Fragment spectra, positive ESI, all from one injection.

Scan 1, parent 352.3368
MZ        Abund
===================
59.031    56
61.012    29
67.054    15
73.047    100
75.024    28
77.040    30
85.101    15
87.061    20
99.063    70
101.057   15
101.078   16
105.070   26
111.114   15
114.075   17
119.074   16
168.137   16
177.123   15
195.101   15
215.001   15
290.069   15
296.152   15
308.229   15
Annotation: By mass alone: 105.070 C8H9+, 85.101 C6H13+, 67.054 C5H7+. RT = 25.0 min

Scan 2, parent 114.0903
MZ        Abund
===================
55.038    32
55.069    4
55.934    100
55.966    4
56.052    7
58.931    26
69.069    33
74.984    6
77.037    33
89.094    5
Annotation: Ion formula probably C6H12NO+. Some main peaks are unassigned, so the spectrum may be mixed. RT = 25.0 min

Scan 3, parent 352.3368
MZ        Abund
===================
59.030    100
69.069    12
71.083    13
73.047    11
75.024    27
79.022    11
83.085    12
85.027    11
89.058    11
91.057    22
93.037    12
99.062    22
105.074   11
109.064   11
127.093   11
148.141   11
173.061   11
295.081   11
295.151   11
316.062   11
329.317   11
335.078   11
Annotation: By mass alone: 109.064 C7H9O+, 85.027 C4H5O2+, 83.085 C6H11+, 69.069 C5H9+. RT = 25.0 min

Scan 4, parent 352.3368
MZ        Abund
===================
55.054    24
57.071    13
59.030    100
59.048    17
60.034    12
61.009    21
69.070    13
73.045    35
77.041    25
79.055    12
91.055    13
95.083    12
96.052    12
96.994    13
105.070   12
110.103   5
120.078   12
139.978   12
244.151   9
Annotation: By mass alone: 105.070 C8H9+, 69.070 C5H9+, 55.054 C4H7+. RT = 25.0 min

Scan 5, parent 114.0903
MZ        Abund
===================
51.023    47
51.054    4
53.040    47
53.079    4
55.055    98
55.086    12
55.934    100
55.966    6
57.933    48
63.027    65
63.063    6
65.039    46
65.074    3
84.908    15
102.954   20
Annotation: Ion formula probably C6H12NO+. A better scan would help confirm this. Some main peaks are unassigned, so the spectrum may be mixed. RT = 25.1 min

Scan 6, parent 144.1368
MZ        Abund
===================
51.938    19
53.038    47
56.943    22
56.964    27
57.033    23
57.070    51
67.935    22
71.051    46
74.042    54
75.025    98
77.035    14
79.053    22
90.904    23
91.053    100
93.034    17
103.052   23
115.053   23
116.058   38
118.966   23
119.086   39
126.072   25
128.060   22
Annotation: Ion formula probably C8H18NO+. Some main peaks are unassigned, so the spectrum may be mixed. RT = 25.1 min

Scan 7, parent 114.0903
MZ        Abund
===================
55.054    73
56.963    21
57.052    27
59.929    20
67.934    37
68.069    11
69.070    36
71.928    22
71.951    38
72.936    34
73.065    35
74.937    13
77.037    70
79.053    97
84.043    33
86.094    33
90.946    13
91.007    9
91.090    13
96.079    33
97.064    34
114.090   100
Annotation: Composition C6H12NO+; not identified further. RT = 25.1 min

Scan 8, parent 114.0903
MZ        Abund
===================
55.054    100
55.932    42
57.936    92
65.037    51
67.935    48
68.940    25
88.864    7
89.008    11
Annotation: Composition C6H12NO+; not identified further. A better scan would help confirm this. Some main peaks are unassigned, so the spectrum may be mixed. RT = 25.1 min

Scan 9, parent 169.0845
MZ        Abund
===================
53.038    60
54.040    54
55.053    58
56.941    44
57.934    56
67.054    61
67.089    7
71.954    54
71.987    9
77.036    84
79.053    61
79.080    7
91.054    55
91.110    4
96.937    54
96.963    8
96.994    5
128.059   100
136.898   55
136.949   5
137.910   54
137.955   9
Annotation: Ion formula probably C9H13O3+. Some main peaks are unassigned, so the spectrum may be mixed. RT = 25.2 min

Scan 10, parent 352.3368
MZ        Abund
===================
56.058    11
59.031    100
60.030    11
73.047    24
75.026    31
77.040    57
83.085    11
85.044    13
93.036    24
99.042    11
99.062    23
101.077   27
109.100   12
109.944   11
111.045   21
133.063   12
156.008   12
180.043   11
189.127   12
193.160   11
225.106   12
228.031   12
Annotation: By mass alone: 109.100 C8H13+, 83.085 C6H11+. RT = 25.2 min

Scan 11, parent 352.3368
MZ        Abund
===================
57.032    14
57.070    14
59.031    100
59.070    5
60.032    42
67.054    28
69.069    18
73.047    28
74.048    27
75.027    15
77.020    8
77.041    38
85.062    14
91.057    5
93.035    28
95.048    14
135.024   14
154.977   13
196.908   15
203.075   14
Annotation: By mass alone: 69.069 C5H9+, 67.054 C5H7+, 57.070 C4H9+, 57.032 C3H5O+. RT = 25.2 min

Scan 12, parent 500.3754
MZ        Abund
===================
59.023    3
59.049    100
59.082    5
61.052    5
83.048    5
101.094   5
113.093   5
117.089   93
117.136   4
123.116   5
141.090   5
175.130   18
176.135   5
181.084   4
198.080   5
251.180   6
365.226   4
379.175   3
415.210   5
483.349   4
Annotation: [M+NH4]+ of C24H50O9; best candidate, uncertain: PPG (8), CC(O)COC(C)COC(C)COC(C)COC(C)COC(C)COC(C)COC(C)CO. Class: Organooxygen compounds. Confidence 0.68. RT = 25.2 min.
Candidates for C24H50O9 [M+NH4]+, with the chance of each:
- PPG (8), CC(O)COC(C)COC(C)COC(C)COC(C)COC(C)COC(C)COC(C)CO, p=0.68
- CC(O)COC(C)COC(C)COC(C)COCC(C)OCC(C)OCC(C)OCC(C)O, p=0.06
- other, p=0.26
Fragment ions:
- 59.049 C3H7O+
- 83.048 C5H7O+
- 117.089 C6H13O2+
- 123.116 C9H15+
- 141.090 C8H13O2+

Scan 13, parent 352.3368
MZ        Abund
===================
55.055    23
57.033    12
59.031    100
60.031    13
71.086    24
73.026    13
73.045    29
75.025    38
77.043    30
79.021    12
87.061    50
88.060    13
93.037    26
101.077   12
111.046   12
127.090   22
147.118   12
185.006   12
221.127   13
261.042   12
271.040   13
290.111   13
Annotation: By mass alone: 71.086 C5H11+, 57.033 C3H5O+. RT = 25.3 min

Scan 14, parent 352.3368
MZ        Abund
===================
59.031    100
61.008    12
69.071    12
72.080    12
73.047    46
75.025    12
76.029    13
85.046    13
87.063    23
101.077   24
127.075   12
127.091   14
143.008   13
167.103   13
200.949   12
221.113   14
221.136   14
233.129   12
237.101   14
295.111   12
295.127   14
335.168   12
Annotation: By mass alone: 127.075 C7H11O2+, 72.080 C4H10N+. RT = 25.3 min

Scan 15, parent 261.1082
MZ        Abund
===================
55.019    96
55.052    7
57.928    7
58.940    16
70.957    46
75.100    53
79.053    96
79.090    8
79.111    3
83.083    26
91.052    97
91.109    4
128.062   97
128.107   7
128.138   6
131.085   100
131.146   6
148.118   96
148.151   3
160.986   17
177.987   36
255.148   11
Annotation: Ion formula probably C13H18NaO4+. RT = 25.4 min

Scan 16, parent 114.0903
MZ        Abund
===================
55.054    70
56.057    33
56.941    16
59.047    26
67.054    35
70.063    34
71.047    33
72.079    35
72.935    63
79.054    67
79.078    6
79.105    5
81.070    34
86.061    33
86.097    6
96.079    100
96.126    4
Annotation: Ion C6H12NO+, likely [M+H]+ of C6H11NO; structure open. RT = 25.4 min

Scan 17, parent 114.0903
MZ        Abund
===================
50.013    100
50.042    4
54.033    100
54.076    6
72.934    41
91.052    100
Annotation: Ion C6H12NO+, likely [M+H]+ of C6H11NO; structure open. Some main peaks are unassigned, so the spectrum may be mixed. RT = 25.4 min

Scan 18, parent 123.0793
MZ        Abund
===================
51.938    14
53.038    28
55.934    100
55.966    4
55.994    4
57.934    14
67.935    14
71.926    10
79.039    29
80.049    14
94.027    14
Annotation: Ion formula probably C8H11O+. A better scan would help confirm this. Some main peaks are unassigned, so the spectrum may be mixed. RT = 25.5 min

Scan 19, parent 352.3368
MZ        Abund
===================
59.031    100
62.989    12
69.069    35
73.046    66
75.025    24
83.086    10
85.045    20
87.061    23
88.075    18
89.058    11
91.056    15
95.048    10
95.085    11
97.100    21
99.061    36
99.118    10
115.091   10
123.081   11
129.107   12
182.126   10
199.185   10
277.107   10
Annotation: By mass alone: 97.100 C7H13+, 95.085 C7H11+, 88.075 C4H10NO+, 83.086 C6H11+, 69.069 C5H9+. RT = 25.5 min

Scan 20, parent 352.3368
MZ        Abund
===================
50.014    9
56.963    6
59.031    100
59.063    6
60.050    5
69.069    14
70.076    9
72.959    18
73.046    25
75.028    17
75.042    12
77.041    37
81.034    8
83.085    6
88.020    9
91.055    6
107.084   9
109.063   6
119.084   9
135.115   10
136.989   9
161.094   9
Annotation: By mass alone: 119.084 C9H11+, 83.085 C6H11+, 81.034 C5H5O+, 69.069 C5H9+. RT = 25.5 min

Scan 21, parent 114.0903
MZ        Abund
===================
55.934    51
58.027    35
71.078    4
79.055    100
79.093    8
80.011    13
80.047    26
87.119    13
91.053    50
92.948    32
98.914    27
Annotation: Ion C6H12NO+, likely [M+H]+ of C6H11NO; structure open. Some main peaks are unassigned, so the spectrum may be mixed. RT = 25.5 min

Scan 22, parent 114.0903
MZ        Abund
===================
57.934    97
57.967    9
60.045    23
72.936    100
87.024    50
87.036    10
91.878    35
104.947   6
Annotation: Ion C6H12NO+, likely [M+H]+ of C6H11NO; structure open. Some main peaks are unassigned, so the spectrum may be mixed. RT = 25.6 min

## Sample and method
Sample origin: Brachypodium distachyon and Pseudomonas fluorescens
Mass spectrometer: 6520 Quadrupole Time-of-Flight LC/MS
Material: plant growth solution
Strain: Bd21 and SBW25
Dataset: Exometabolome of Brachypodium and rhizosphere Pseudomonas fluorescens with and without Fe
